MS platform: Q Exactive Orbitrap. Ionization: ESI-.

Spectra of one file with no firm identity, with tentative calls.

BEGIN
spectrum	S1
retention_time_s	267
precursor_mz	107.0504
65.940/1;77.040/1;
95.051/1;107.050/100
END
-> The ion is C7H7O-.
Peak formulas, by exact mass: 77.040 = C6H5- (CH2O lost) | 107.050 = C7H7O- (precursor)

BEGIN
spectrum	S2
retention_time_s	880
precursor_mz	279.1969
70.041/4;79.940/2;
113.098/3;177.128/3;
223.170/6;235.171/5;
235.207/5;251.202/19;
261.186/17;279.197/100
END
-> Likely formula C17H28O3 ([M-H]-, ion C17H27O3-).
